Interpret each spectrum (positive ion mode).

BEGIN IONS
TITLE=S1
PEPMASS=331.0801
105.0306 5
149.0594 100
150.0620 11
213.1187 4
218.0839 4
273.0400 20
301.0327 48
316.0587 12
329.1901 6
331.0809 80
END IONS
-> Best ion formula, uncertain: C17H15O7+. May be an in-source fragment. Elutes at 174 s.
Peak formulas, by exact mass: 331.0809 C17H15O7+ (precursor); 301.0327 C15H9O7+ (C2H6 lost); 273.0400 C14H9O6+ (C3H6O lost); 149.0594 C9H9O2+ (C8H6O5 lost)

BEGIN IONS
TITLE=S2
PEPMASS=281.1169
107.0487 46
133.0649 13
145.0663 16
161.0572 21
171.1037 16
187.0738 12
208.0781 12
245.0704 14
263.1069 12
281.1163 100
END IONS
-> The ion is C18H17O3+. Elutes at 176 s.

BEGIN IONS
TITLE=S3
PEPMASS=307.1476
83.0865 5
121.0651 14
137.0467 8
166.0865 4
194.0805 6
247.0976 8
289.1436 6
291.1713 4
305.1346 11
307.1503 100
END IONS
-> Fragments with one fitting formula: 166.0865 C9H12NO2+, 121.0651 C8H9O+. Elutes at 178 s.

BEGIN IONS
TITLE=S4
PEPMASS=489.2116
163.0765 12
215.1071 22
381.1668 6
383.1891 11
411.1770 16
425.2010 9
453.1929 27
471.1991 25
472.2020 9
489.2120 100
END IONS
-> Neutral losses: H2O to 471.1991. Elutes at 179 s.

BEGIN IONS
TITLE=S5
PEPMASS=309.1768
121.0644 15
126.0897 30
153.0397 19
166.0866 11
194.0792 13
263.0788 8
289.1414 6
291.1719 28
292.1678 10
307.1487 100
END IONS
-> No annotation. Elutes at 179 s.

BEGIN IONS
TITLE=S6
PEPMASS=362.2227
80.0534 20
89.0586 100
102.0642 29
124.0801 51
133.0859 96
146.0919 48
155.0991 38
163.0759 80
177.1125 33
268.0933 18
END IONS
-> Fragments with one fitting formula: 146.0919 C5H12N3O2+, 133.0859 C6H13O3+. Possible markers: 133.0859 (polyethylene glycol unit). Elutes at 180 s.

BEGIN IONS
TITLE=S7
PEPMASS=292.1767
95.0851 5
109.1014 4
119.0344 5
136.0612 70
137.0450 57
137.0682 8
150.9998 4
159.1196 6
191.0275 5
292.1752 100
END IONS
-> Fragments with one fitting formula: 136.0612 C5H6N5+, 109.1014 C8H13+, 95.0851 C7H11+. Possible markers: 136.0612 (protonated adenine). Formula candidates: C14H22N5O2+ (score 0.18, explains 46%). Elutes at 182 s.

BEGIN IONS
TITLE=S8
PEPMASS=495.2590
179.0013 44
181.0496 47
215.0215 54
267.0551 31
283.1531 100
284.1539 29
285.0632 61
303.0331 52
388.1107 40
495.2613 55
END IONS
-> Unassigned. Elutes at 186 s.

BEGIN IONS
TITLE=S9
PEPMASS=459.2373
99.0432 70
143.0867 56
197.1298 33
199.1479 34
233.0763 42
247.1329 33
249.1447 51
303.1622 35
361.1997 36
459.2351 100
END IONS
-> Best ion formula, uncertain: C26H35O7+. This scan alone may not settle the call. Elutes at 190 s.

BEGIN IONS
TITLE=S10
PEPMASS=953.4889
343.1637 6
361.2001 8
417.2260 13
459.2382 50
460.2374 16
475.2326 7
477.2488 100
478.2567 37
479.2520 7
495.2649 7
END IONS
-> Best ion formula, uncertain: C52H73O16+. Elutes at 191 s.
Peak formulas, by exact mass: 478.2567 C26H38O8+•; 477.2488 C26H37O8+; 475.2326 C26H35O8+; 460.2374 C33H32O2+•; 459.2382 C26H35O7+; 417.2260 C24H33O6+; 361.2001 C21H29O5+

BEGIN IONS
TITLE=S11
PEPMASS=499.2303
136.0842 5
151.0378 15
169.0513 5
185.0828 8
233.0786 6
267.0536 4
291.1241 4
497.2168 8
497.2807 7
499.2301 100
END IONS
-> Best ion formula, uncertain: C26H36NaO8+. This scan alone may not settle the call. Elutes at 191 s.

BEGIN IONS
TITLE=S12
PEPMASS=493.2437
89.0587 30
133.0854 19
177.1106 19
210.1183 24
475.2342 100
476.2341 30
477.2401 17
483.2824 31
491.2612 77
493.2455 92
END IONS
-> Neutral losses: H2O to 475.2342. Fragments with one fitting formula: 133.0854 C6H13O3+. Possible markers: 133.0854 (polyethylene glycol unit). Elutes at 195 s.

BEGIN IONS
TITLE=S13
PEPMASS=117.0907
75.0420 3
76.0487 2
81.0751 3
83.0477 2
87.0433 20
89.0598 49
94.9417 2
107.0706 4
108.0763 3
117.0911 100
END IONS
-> Likely formula C6H12O2 ([M+H]+, ion C6H13O2+). This scan alone may not settle the call. Elutes at 196 s.
Chance of each structure for C6H12O2 [M+H]+: Butyl acetate, CCCCOC(C)=O, p=0.32; ethyl butanoate, CCCC(=O)OCC, p=0.04; other, p=0.64
Peak formulas, by exact mass: 117.0911 C6H13O2+ (precursor); 89.0598 C4H9O2+ (C2H4 lost); 87.0433 C4H7O2+ (C2H6 lost)

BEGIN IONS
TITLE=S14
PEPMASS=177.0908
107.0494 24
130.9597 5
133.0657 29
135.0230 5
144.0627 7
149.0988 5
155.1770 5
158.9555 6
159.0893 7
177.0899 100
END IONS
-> Likely formula C11H12O2 ([M+H]+, ion C11H13O2+). Elutes at 198 s.

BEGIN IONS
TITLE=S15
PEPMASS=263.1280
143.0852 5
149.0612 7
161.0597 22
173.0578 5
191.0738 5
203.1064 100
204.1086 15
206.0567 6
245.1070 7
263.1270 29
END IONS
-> Best ion formula, uncertain: C15H19O4+. This scan alone may not settle the call. Elutes at 198 s.
Peak formulas, by exact mass: 263.1270 C15H19O4+ (precursor); 203.1064 C13H15O2+ (C2H4O2 lost); 161.0597 C10H9O2+ (C5H10O2 lost); 143.0852 C11H11+ (C4H8O4 lost)

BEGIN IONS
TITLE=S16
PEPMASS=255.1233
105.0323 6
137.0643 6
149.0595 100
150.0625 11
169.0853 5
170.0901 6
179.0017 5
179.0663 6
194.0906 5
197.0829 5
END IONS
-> Likely formula C13H18O5 ([M+H]+, ion C13H19O5+). This scan alone may not settle the call. Elutes at 199 s.
Chance of each structure for C13H18O5 [M+H]+: 2-[2-(2-hydroxyethoxy)ethoxy]ethyl benzoate, O=C(OCCOCCOCCO)c1ccccc1, p=0.21; CCOC1OC=C(C(=O)OC)C2CC=C(CO)C12, p=0.03; other, p=0.76
Peak formulas, by exact mass: 169.0853 C9H13O3+ (C4H6O2 lost); 149.0595 C9H9O2+ (C4H10O3 lost); 105.0323 C7H5O+ (C6H14O4 lost)

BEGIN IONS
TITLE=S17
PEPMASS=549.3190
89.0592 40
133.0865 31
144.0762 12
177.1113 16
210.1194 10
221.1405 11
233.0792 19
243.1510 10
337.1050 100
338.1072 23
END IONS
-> Fragments with one fitting formula: 144.0762 C5H10N3O2+, 89.0592 C4H9O2+. Possible markers: 89.0592 (polyethylene glycol unit). Elutes at 202 s.

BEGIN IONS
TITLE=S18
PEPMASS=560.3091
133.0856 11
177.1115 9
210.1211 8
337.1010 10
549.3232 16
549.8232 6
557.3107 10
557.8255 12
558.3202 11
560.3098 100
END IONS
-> Fragments with one fitting formula: 133.0856 C6H13O3+. Possible markers: 133.0856 (polyethylene glycol unit). Elutes at 202 s.

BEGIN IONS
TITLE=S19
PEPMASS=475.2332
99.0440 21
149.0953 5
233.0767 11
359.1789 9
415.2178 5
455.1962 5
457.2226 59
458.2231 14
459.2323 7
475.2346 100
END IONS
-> Neutral losses: H2O to 457.2226. Fragments with one fitting formula: 99.0440 C5H7O2+. Elutes at 203 s.

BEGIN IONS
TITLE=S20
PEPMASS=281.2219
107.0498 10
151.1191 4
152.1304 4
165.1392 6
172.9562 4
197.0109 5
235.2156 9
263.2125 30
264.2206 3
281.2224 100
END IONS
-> Best ion formula, uncertain: C16H29N2O2+. Elutes at 209 s.

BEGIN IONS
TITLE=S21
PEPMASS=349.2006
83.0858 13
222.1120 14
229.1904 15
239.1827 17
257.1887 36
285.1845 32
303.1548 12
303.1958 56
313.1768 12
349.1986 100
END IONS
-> Likely formula C20H28O5 ([M+H]+, ion C20H29O5+). Elutes at 214 s.

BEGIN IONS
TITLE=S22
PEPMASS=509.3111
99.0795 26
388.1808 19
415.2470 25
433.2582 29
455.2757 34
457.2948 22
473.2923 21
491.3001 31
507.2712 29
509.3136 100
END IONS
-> Neutral losses: H2O to 491.3001. Elutes at 214 s.

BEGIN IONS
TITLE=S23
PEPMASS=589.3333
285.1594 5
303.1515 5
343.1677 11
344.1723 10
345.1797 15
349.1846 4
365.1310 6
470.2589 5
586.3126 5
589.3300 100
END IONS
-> Likely formula C27H46N6O7 ([M+Na]+, ion C27H46N6NaO7+). Class: Carboxylic acids and derivatives. Another ion of the same compound would help confirm this. Elutes at 214 s.
Peak formulas, by exact mass: 589.3300 C27H46N6NaO7+ (precursor); 365.1310 C15H22N2NaO7+; 349.1846 C15H26N4NaO4+; 345.1797 C19H25N2O4+; 303.1515 C11H24N2NaO6+; 285.1594 C17H21N2O2+

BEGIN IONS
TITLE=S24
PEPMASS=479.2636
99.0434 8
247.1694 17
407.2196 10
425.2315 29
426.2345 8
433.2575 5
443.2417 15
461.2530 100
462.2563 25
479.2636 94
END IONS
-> Likely formula C26H38O8 ([M+H]+, ion C26H39O8+). Elutes at 216 s.
Peak formulas, by exact mass: 479.2636 C26H39O8+ (precursor); 461.2530 C26H37O7+ (H2O lost); 443.2417 C26H35O6+ (2 H2O lost); 433.2575 C25H37O6+ (CH2O2 lost); 425.2315 C26H33O5+ (3 H2O lost); 407.2196 C26H31O4+ (H8O4 lost); 247.1694 C16H23O2+; 99.0434 C5H7O2+

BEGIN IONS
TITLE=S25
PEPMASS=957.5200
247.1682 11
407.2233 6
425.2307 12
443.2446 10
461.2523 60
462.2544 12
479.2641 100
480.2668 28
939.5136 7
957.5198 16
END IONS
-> Best ion formula, uncertain: C52H77O16+. Elutes at 216 s.
Peak formulas, by exact mass: 957.5198 C52H77O16+ (precursor); 479.2641 C26H39O8+; 461.2523 C26H37O7+; 425.2307 C26H33O5+; 247.1682 C16H23O2+

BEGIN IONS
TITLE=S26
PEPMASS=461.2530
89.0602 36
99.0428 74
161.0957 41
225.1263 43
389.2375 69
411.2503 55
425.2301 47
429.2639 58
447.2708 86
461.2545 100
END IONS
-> Best ion formula, uncertain: C26H37O7+. Elutes at 216 s.

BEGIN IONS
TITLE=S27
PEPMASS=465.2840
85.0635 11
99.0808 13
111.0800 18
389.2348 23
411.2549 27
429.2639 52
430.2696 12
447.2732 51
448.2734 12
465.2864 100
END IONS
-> Best ion formula, uncertain: C26H41O7+. Elutes at 217 s.

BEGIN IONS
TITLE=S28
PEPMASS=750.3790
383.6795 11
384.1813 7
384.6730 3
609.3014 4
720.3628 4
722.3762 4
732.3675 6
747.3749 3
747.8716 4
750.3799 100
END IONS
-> Best ion formula, uncertain: C36H53N7NaO9+. Another ion of the same compound would help confirm this. Elutes at 219 s.
Peak formulas, by exact mass: 750.3799 C36H53N7NaO9+ (precursor); 732.3675 C36H51N7NaO8+ (H2O lost)

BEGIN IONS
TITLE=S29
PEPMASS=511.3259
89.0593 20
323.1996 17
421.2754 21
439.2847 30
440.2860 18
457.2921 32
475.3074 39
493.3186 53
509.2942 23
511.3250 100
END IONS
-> The ion is C28H47O8+. Elutes at 219 s.

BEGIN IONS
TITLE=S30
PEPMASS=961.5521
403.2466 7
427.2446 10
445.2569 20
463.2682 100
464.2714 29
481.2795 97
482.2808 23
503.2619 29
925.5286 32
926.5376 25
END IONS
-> Best ion formula, uncertain: C52H81O16+. Elutes at 221 s.
Peak formulas, by exact mass: 926.5376 C52H78O14+•; 925.5286 C52H77O14+ (2 H2O lost); 503.2619 C28H39O8+; 481.2795 C26H41O8+; 463.2682 C26H39O7+; 445.2569 C26H37O6+; 403.2466 C24H35O5+

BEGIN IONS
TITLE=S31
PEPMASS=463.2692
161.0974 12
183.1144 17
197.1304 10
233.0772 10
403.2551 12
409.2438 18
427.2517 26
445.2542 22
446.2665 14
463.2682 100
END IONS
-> Best ion formula, uncertain: C26H39O7+. Elutes at 222 s.

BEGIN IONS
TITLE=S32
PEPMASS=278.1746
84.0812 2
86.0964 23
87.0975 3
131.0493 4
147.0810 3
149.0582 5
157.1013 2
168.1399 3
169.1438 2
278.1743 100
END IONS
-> Likely formula C16H23NO3 ([M+H]+, ion C16H24NO3+). Elutes at 222 s.
Peak formulas, by exact mass: 278.1743 C16H24NO3+ (precursor); 157.1013 C12H13+ (C4H11NO3 lost); 147.0810 C10H11O+ (C6H13NO2 lost); 131.0493 C9H7O+ (C7H17NO2 lost); 86.0964 C5H12N+ (C11H12O3 lost); 84.0812 C5H10N+ (C11H14O3 lost)

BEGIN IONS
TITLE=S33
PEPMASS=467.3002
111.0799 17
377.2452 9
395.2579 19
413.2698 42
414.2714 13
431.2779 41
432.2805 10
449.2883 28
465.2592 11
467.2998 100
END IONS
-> Likely formula C26H42O7 ([M+H]+, ion C26H43O7+). Elutes at 222 s.

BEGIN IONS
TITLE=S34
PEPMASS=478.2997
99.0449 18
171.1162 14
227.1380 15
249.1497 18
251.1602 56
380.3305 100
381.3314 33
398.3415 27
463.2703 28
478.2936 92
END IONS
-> Neutral losses: SO3 to 398.3415. Fragments with one fitting formula: 171.1162 C13H15+. Elutes at 226 s.

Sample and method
Source: Homo sapiens
Instrument: maXis
Material: feces
Project: Danone fermentation study
Keywords: fecal, fermentation, fermented foods
MassIVE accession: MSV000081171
